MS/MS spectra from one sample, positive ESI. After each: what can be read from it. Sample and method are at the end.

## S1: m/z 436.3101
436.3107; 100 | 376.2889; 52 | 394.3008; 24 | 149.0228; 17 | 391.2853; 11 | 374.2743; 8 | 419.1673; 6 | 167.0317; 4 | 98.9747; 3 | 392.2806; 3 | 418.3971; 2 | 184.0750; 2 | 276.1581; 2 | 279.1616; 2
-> Losses from the precursor: C2H2O to 394.3008, CH3NO to 391.2853, C2H4O2 to 376.2889. Retention 274 s.

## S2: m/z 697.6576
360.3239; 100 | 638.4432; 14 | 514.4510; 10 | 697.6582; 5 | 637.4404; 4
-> Ion formula probably C44H86N2NaO2+. Retention 274 s.

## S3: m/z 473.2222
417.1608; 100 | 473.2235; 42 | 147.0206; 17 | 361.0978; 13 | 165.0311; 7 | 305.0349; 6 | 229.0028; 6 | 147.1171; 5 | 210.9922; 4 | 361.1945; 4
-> Candidate ion formulas, none certain: C23H39O6P2+ (score 0.16, explains 97%). Losses from the precursor: C4H8 to 417.1608. By mass alone: 147.1171 C11H15+. Retention 277 s.

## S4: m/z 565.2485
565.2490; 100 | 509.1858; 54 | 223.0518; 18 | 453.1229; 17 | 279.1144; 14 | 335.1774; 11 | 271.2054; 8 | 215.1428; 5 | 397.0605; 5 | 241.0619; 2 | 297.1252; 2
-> Ion formula probably C29H43O7P2+. Retention 281 s.
Peak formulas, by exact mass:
- 215.1428 = C15H19O+
- 223.0518 = C11H12O3P+
- 241.0619 = C11H14O4P+
- 271.2054 = C19H27O+
- 397.0605 = C17H19O7P2+
- 453.1229 = C21H27O7P2+
- 509.1858 = C25H35O7P2+ (C4H8 lost)
- 565.2490 = C29H43O7P2+ (precursor)

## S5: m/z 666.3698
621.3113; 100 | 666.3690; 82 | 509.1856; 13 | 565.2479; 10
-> Candidate ion formulas, none certain: C31H56NO14+ (score 0.29, explains 95%). Losses from the precursor: C2H7N to 621.3113. Retention 282 s.

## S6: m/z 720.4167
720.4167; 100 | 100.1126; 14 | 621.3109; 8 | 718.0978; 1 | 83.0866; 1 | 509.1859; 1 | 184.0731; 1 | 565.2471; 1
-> Candidate ion formulas, none certain: C35H62NO14+ (score 0.14, explains 91%). By mass alone: 100.1126 C6H14N+, 83.0866 C6H11+. Retention 282 s.

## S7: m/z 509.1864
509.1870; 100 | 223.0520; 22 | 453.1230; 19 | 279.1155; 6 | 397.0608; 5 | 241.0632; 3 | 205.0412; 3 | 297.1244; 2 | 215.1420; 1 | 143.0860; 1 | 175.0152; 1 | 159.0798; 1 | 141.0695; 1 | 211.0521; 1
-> Likely metal adduct ion. Retention 283 s.

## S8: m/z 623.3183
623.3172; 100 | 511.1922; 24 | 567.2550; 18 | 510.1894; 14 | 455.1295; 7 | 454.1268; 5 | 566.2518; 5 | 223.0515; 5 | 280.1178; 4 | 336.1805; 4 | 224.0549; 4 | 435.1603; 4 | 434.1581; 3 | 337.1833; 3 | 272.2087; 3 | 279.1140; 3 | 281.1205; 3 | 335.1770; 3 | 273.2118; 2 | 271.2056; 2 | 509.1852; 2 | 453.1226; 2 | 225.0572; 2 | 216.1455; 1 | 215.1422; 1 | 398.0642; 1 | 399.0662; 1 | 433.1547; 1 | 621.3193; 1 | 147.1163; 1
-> Ion formula probably C33H51O7P2+. What was isolated is the M+2 isotope of that ion. Retention 283 s.

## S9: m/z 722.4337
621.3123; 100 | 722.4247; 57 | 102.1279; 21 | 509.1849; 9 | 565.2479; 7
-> Candidate ion formulas, none certain: C35H64NO14+ (score 0.17, explains 96%). By mass alone: 102.1279 C6H16N+. Retention 285 s.

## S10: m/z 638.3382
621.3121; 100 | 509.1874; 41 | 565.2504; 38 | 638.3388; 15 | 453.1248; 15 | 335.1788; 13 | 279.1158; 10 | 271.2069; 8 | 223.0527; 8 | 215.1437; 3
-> Ion formula probably C33H54NO7P2+. Retention 289 s.
Peak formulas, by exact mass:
- 271.2069 = C19H27O+
- 453.1248 = C21H27O7P2+
- 509.1874 = C25H35O7P2+
- 565.2504 = C29H43O7P2+ (C4H11N lost)
- 621.3121 = C33H51O7P2+ (NH3 lost)
- 638.3388 = C33H54NO7P2+ (precursor)
Chance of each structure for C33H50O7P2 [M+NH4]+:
- CC(C)(C)c1ccc(OP2OCC3(CO2)COP(=O)(Oc2ccc(C(C)(C)C)cc2C(C)(C)C)OC3)c(C(C)(C)C)c1, p=0.39
- not listed, p=0.61

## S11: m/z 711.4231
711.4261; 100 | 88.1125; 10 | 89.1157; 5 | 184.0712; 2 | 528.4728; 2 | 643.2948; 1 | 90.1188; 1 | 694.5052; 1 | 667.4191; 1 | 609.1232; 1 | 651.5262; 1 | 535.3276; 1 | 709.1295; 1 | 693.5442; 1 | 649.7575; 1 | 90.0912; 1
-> By mass alone: 90.0912 C4H12NO+, 88.1125 C5H14N+. Retention 293 s.

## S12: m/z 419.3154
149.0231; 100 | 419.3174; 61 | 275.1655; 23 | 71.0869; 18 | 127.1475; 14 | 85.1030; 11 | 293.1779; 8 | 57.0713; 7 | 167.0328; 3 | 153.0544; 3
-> Likely Diisononyl phthalate, CC(C)CCCCCCOC(=O)c1ccccc1C(=O)OCCCCCCC(C)C or a close isomer (C26H42O4, [M+H]+). Retention 296 s.
Peak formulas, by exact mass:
- 57.0713 = C4H9+
- 71.0869 = C5H11+
- 127.1475 = C9H19+
- 149.0231 = C8H5O3+
- 275.1655 = C17H23O3+
- 419.3174 = C26H43O4+ (precursor)
Chance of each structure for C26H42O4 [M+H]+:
- Diisononyl phthalate, CC(C)CCCCCCOC(=O)c1ccccc1C(=O)OCCCCCCC(C)C, p=0.76
- Bis(3,5,5-trimethylhexyl) phthalate, CC(CCOC(=O)c1ccccc1C(=O)OCCC(C)CC(C)(C)C)CC(C)(C)C, p=0.08
- not listed, p=0.16

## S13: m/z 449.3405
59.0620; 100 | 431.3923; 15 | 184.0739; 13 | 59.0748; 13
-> Ion formula probably C29H46NaO2+. Another ion of the same compound would help confirm this. Retention 297 s.

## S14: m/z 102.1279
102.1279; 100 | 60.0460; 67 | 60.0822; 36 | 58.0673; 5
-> Ion formula probably C6H16N+. Retention 301 s.

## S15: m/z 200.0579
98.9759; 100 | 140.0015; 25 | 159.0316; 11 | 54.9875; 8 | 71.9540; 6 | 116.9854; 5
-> Probably not a sample metabolite as such: calcium adduct ion, CaC7H14NO3+. Retention 304 s.

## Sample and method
Source: Homo sapiens
Preparation in this study: Serum lipid extraction.
This injection: method: LC-QTOF positive mode; material: serum; clinical group: secondary progressive multiple sclerosis
Data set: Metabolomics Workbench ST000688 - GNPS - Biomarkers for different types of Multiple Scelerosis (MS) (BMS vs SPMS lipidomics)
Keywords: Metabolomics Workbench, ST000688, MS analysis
